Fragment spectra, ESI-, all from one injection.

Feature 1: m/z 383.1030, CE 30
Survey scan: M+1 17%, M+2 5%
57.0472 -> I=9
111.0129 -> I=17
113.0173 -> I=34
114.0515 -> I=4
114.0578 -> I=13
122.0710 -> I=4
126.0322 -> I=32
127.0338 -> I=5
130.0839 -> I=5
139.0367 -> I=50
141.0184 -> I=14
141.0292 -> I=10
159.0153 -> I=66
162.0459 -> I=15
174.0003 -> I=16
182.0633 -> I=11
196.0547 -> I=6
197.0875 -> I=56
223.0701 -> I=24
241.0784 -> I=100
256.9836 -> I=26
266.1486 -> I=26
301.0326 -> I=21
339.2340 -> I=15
Fragments with one fitting formula: 141.0292 C5H5N2O3-, 57.0472 C2H5N2-. It comes off at 259 s.

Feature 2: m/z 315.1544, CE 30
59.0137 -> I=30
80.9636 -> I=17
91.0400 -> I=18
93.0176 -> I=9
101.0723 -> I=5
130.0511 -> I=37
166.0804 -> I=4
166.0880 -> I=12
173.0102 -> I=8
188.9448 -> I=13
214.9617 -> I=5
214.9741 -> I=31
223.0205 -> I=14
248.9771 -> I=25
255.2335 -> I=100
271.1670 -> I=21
Fragments with one fitting formula: 91.0400 C3H7O3-, 59.0137 C2H3O2-. The spectrum may be mixed. It comes off at 250 s.

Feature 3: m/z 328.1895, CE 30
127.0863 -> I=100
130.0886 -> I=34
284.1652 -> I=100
Best ion formula, uncertain: C15H26N3O5-. This ion alone may not settle the call. Confidence 0.63. It comes off at 264 s.

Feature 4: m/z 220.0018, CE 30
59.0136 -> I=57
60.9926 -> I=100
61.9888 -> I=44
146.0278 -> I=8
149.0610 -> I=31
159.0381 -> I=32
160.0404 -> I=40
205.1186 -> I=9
Fragments with one fitting formula: 59.0136 C2H3O2-. Formula candidates: C6H7NO6P- (score 0.51, explains 51%); C7H7ClNO5- (score 0.48, explains 51%). The spectrum may be mixed. It comes off at 249 s.

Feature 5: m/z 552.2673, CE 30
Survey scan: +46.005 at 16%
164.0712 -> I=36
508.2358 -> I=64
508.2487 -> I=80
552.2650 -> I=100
C25H38N5O9-; most likely C25H39N5O9 as [M-H]-. No structure assigned. This scan alone may not settle the call. Confidence 0.71. It comes off at 251 s.

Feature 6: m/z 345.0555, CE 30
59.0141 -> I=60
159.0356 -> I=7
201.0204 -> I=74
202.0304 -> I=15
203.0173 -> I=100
Fragments with one fitting formula: 59.0141 C2H3O2-. Formula candidates: C16H13N2O5S- (score 0.35, explains 100%). It comes off at 257 s.

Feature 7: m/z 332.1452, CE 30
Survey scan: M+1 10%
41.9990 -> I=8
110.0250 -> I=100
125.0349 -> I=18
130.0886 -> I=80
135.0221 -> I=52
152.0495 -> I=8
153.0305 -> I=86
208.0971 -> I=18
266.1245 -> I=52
Fragments with one fitting formula: 130.0886 C6H12NO2-, 110.0250 C5H4NO2-. It comes off at 252 s.

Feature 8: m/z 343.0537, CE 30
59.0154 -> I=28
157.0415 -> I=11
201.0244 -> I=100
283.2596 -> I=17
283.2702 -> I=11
Fragments with one fitting formula: 59.0154 C2H3O2-. Formula candidates: C20H11N2O2S- (score 0.14, explains 71%). It comes off at 248 s.

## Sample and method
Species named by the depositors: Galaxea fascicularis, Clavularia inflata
Instrument: ABI Sciex 6600 TripleTOF
Treatment: control (27 °C)
Time: 72 h
Material: whole coral holobiont
Method: HILIC, negative mode
Run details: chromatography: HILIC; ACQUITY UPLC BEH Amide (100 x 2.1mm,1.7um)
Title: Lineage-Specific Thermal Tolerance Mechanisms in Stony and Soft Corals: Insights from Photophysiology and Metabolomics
